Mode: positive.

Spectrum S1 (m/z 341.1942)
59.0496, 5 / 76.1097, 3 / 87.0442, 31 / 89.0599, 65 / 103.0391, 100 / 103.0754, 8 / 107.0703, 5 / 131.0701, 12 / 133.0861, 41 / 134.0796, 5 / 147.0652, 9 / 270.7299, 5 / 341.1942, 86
Fragments with one fitting formula: 133.0861 C6H13O3+, 131.0701 C6H11O3+, 103.0754 C5H11O2+, 103.0391 C4H7O3+, 89.0599 C4H9O2+, 87.0442 C4H7O2+, 59.0496 C3H7O+. Commonly read as 133.0861 (polyethylene glycol unit), 89.0599 (polyethylene glycol unit), though other structures fit. No confident formula. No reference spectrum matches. tR 127 s.

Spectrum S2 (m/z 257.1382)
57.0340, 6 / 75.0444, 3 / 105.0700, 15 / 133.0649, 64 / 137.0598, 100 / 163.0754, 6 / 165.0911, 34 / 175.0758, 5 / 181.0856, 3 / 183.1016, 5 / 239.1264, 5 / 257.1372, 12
Tentatively 2-[4-(3-Hydroxypropyl)-2-methoxyphenoxy]-1,3-propanediol, COc1cc(CCCO)ccc1OC(CO)CO (C13H20O5, [M+H]+). tR 127 s.
Peak assignments: m/z 257.1372 precursor; m/z 183.1016 C10H15O3+ loss of C3H6O2; m/z 175.0758 C11H11O2+ loss of C2H10O3; m/z 165.0911 C10H13O2+ loss of C3H8O3; m/z 163.0754 C10H11O2+ loss of C3H10O3; m/z 137.0598 C8H9O2+; m/z 133.0649 C9H9O+; m/z 105.0700 C8H9+; m/z 57.0340 C3H5O+
Candidates for C13H20O5 [M+H]+, with the chance of each: 2-[4-(3-Hydroxypropyl)-2-methoxyphenoxy]-1,3-propanediol, COc1cc(CCCO)ccc1OC(CO)CO, p=65%; none of these, p=35%

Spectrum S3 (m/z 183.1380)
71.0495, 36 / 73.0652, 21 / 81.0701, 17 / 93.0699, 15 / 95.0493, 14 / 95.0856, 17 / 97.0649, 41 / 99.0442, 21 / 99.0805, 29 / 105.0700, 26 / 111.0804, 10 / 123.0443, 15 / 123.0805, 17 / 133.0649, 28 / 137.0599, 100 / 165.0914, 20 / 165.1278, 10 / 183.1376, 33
Ion C11H19O2+, likely [M+H]+ of C11H18O2; structure open. tR 128 s.
Peak assignments: m/z 183.1376 precursor; m/z 165.1278 C11H17O+ loss of H2O; m/z 123.0805 C8H11O+ loss of C3H8O; m/z 111.0804 C7H11O+ loss of C4H8O; m/z 105.0700 C8H9+ loss of C3H10O2; m/z 99.0805 C6H11O+ loss of C5H8O; m/z 99.0442 C5H7O2+ loss of C6H12; m/z 97.0649 C6H9O+ loss of C5H10O; m/z 95.0856 C7H11+ loss of C4H8O2; m/z 95.0493 C6H7O+ loss of C5H12O; m/z 93.0699 C7H9+ loss of C4H10O2; m/z 81.0701 C6H9+; m/z 73.0652 C4H9O+; m/z 71.0495 C4H7O+

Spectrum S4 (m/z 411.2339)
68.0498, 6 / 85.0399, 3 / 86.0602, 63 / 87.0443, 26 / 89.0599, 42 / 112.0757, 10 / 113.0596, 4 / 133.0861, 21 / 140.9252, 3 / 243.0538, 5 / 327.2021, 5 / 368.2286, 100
Neutral losses: HNCO to 368.2286. Candidate ion formulas, none certain: C17H35N2O9+ (89% of fragment height). Assuming C17H35N2O9+: fragments: 368.2286 C16H34NO8+, 327.2021 C14H31O8+, 133.0861 C6H13O3+, 113.0596 C6H9O2+, 112.0757 C6H10NO+, 89.0599 C4H9O2+, 87.0443 C4H7O2+, 86.0602 C4H8NO+, 68.0498 C4H6N+. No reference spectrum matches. tR 129 s.

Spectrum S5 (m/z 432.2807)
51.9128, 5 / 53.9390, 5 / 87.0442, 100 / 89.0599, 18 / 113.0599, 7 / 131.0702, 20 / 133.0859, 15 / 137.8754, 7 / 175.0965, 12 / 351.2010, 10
Likely Nonaethylene glycol, OCCOCCOCCOCCOCCOCCOCCOCCOCCO (C18H38O10, [M+NH4]+). tR 130 s.
Peak assignments: m/z 351.2010 C16H31O8+ loss of C2H11NO2; m/z 175.0965 C8H15O4+; m/z 133.0859 C6H13O3+; m/z 131.0702 C6H11O3+; m/z 113.0599 C6H9O2+; m/z 89.0599 C4H9O2+; m/z 87.0442 C4H7O2+
Candidates for C18H38O10 [M+NH4]+, with the chance of each: Nonaethylene glycol, OCCOCCOCCOCCOCCOCCOCCOCCOCCO, p=78%; none of these, p=22%

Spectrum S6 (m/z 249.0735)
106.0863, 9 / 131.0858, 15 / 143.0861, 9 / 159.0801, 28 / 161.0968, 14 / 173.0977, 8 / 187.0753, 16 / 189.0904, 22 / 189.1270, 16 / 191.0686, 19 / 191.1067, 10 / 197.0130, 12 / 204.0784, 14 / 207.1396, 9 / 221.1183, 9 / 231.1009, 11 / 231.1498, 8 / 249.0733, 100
Ion formula probably C11H14NaO5+. A better scan would help confirm this. tR 131 s.

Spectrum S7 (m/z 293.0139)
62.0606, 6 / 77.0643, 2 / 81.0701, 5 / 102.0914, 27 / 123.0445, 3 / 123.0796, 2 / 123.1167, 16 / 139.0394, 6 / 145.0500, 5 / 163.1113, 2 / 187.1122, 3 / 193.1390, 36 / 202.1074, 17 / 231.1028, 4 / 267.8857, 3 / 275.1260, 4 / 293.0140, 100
The ion is C9H10N4NaO2S2+. This ion alone may not settle the call. tR 133 s.

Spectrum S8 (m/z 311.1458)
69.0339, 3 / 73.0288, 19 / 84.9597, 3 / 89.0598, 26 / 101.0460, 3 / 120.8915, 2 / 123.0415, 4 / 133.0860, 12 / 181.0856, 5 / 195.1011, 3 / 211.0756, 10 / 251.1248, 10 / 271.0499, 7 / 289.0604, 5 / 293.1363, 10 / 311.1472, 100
Ion formula probably C14H24NaO6+. tR 134 s.
Peak assignments: m/z 311.1472 precursor; m/z 293.1363 C14H22NaO5+ loss of H2O; m/z 251.1248 C12H20NaO4+ loss of C2H4O2; m/z 195.1011 C11H15O3+; m/z 181.0856 C10H13O3+; m/z 133.0860 C6H13O3+; m/z 123.0415 C5H8NaO2+; m/z 89.0598 C4H9O2+; m/z 73.0288 C3H5O2+; m/z 69.0339 C4H5O+

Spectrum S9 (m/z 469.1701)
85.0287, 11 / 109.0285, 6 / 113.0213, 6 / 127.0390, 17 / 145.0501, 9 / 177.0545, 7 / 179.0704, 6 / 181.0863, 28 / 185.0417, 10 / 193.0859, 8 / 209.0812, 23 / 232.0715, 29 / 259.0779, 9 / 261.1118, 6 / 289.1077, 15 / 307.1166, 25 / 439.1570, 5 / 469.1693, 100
Tentatively COc1cc(C=CCO)cc(OC)c1OC(CO)COC1OC(CO)C(O)C(O)C1O or a related isomer (C20H30O11, [M+Na]+). tR 137 s.
Peak assignments: m/z 469.1693 precursor; m/z 439.1570 C19H28NaO10+ loss of CH2O; m/z 307.1166 C14H20NaO6+; m/z 261.1118 C15H17O4+; m/z 232.0715 C11H13NaO4+•; m/z 209.0812 C11H13O4+; m/z 193.0859 C11H13O3+; m/z 185.0417 C6H10NaO5+; m/z 181.0863 C10H13O3+; m/z 179.0704 C10H11O3+; m/z 177.0545 C10H9O3+; m/z 145.0501 C6H9O4+; m/z 127.0390 C6H7O3+; m/z 113.0213 C3H6NaO3+; m/z 109.0285 C6H5O2+; m/z 85.0287 C4H5O2+
Candidates for C20H30O11 [M+Na]+, with the chance of each: COc1cc(C=CCO)cc(OC)c1OC(CO)COC1OC(CO)C(O)C(O)C1O, p=59%; none of these, p=41%

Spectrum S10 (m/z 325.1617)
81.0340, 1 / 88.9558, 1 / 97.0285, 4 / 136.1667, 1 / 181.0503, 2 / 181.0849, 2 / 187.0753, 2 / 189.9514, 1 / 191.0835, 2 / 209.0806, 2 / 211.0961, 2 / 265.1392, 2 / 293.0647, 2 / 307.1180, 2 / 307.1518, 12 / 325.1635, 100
Ion C15H26NaO6+, likely [M+Na]+ of C15H26O6; structure open. A better scan would help confirm this. tR 137 s.
Peak assignments: m/z 325.1635 precursor; m/z 307.1518 C15H24NaO5+ loss of H2O; m/z 211.0961 C11H15O4+; m/z 187.0753 C12H11O2+; m/z 97.0285 C5H5O2+; m/z 81.0340 C5H5O+

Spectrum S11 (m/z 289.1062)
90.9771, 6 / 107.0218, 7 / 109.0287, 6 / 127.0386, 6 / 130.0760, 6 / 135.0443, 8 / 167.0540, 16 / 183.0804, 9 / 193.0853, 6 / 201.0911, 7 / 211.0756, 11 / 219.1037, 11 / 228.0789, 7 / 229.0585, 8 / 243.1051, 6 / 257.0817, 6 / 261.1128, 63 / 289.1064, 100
Ion formula probably C16H17O5+. A better scan would help confirm this. tR 138 s.
Peak assignments: m/z 289.1064 precursor; m/z 261.1128 C15H17O4+ loss of CO; m/z 257.0817 C15H13O4+ loss of CH4O; m/z 228.0789 C14H12O3+•; m/z 211.0756 C14H11O2+ loss of C2H6O3; m/z 201.0911 C13H13O2+ loss of C3H4O3; m/z 193.0853 C11H13O3+ loss of C5H4O2; m/z 183.0804 C13H11O+; m/z 135.0443 C8H7O2+; m/z 127.0386 C6H7O3+; m/z 109.0287 C6H5O2+
Candidates for C16H16O5 [M+H]+, with the chance of each: (3,4-dimethoxyphenyl) 4-methoxybenzoate, COc1ccc(C(=O)Oc2ccc(OC)c(OC)c2)cc1, p=8%; 4-(2,4-dimethoxyphenoxy)-3-methoxybenzaldehyde, COc1ccc(Oc2ccc(C=O)cc2OC)c(OC)c1, p=3%; none of these, p=89%

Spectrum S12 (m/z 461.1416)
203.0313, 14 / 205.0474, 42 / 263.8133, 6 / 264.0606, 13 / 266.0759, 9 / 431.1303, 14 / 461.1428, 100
Ion C21H26NaO10+, likely [M+Na]+ of C21H26O10; structure open. tR 138 s.
Peak assignments: m/z 461.1428 precursor; m/z 431.1303 C20H24NaO9+ loss of CH2O; m/z 266.0759 C11H15NaO6+•; m/z 264.0606 C11H13NaO6+•; m/z 205.0474 C9H10NaO4+; m/z 203.0313 C9H8NaO4+
Candidates for C21H26O10 [M+Na]+, with the chance of each: COc1cc(C(O)C(CO)Oc2c(OC)cc(C(=O)C(O)CO)cc2OC)ccc1O (in silico), p=16%; none of these, p=84%

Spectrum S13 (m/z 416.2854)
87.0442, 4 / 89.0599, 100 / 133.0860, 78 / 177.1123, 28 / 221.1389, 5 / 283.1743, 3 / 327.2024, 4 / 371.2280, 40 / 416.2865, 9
Ion C18H42NO9+, likely [M+NH4]+ of C18H38O9; structure open. tR 139 s.
Peak assignments: m/z 416.2865 precursor; m/z 371.2280 C16H35O9+ loss of C2H7N; m/z 221.1389 C10H21O5+; m/z 177.1123 C8H17O4+; m/z 133.0860 C6H13O3+; m/z 89.0599 C4H9O2+
Candidates for C18H38O9 [M+NH4]+, with the chance of each: 3,6,9,12,15,18,21,24-octaoxahexacosan-1-ol, CCOCCOCCOCCOCCOCCOCCOCCOCCO, p=41%; none of these, p=59%

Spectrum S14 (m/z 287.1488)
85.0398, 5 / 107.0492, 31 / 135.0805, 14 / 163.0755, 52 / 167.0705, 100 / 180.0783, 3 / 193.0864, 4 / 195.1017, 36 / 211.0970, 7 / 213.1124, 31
Tentatively COc1cc(CCCO)cc(OC)c1OC(CO)CO (C14H22O6, [M+H]+). tR 139 s.
Peak assignments: m/z 213.1124 C11H17O4+ loss of C3H6O2; m/z 211.0970 C11H15O4+ loss of C3H8O2; m/z 195.1017 C11H15O3+ loss of C3H8O3; m/z 167.0705 C9H11O3+; m/z 135.0805 C9H11O+; m/z 107.0492 C7H7O+
Candidates for C14H22O6 [M+H]+, with the chance of each: COc1cc(CCCO)cc(OC)c1OC(CO)CO, p=68%; none of these, p=32%

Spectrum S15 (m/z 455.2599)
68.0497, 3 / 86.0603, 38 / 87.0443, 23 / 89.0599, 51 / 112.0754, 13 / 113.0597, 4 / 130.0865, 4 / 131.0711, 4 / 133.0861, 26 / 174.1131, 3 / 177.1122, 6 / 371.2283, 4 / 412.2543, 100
Neutral losses: HNCO to 412.2543. Fragments with one fitting formula: 133.0861 C6H13O3+, 89.0599 C4H9O2+, 87.0443 C4H7O2+, 86.0603 C4H8NO+. Commonly read as 133.0861 (polyethylene glycol unit), 89.0599 (polyethylene glycol unit), though other structures fit. Candidate ion formulas, none certain: C19H39N2O10+ (91% of fragment height). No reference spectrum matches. tR 139 s.

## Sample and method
Source: Homo sapiens
Acquired on: Q Exactive
Study design: Swab samples from skin, nasal cavity, saliva and stool of a single patient with a Staphylococcus aureus device infection were profiled by untargeted metabolomics during bacteriophage therapy added to antibiotics. The design follows the patient over time to see whether metabolite profiles change during therapy.
Run details: clinical group: Staphylococcus aureus device infection; method: C18 reverse phase, positive ESI, Q Exactive; extract: ethanol-water (1:1); time: day 11; material: skin swab; treatment: bacteriophage therapy with antibiotics
Data set: Bacteriophage
Repository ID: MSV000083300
